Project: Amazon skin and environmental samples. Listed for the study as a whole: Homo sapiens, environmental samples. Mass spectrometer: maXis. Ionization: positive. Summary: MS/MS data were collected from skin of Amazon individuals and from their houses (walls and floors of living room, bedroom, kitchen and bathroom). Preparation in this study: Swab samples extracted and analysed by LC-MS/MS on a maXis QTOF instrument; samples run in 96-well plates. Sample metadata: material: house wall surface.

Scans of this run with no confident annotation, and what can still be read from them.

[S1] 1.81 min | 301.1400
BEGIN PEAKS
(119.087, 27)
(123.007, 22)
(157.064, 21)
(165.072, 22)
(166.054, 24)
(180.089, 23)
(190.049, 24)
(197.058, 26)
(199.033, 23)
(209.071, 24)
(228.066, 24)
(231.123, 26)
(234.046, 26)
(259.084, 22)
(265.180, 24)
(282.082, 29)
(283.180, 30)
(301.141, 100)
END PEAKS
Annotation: Tentative composition C16H22NaO4+. A better scan would help confirm this. Some main peaks are unassigned, so the spectrum may be mixed.

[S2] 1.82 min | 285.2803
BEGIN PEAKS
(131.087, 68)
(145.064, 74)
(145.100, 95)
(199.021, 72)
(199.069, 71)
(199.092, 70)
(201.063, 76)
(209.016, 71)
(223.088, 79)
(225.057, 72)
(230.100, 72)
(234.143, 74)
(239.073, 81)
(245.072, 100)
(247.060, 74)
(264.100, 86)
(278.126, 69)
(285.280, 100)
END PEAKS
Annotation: Tentative composition C18H37O2+. A better scan would help confirm this. Some main peaks are unassigned, so the spectrum may be mixed.

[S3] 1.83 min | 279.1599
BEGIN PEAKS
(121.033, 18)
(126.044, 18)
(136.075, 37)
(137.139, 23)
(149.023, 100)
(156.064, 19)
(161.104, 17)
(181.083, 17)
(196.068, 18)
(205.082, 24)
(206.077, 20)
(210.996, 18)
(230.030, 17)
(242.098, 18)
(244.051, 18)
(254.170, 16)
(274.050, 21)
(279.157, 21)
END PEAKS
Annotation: Tentative composition C16H23O4+. Some main peaks are unassigned, so the spectrum may be mixed.

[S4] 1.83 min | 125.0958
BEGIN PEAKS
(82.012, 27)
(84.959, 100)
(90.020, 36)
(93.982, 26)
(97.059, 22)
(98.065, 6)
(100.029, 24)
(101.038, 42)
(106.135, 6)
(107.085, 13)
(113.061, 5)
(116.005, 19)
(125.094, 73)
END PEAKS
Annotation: Neutral losses: H2O to 107.085. By mass alone: 107.085 C8H11+.

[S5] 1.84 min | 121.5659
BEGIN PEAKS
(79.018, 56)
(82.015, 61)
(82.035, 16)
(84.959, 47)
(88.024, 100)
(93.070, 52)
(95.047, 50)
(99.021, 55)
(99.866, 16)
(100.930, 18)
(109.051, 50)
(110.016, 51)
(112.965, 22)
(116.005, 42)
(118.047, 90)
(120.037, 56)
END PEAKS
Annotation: Unassigned.

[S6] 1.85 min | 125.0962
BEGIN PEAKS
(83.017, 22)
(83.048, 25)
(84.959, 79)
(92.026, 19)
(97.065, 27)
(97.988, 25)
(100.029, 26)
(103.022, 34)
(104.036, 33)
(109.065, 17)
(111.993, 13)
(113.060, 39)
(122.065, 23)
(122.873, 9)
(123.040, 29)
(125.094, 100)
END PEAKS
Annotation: Neutral losses: C2H4 to 97.065, C3H6 to 83.048. By mass alone: 109.065 C7H9O+.

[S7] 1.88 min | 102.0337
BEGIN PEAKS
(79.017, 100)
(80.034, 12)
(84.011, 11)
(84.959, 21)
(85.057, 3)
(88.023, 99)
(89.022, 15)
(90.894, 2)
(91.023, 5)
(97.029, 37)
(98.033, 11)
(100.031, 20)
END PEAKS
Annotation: Unknown.

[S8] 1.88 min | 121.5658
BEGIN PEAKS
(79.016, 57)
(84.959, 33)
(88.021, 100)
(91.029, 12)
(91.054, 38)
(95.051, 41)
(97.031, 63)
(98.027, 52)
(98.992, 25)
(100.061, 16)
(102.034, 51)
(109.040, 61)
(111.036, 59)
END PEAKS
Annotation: Unassigned.
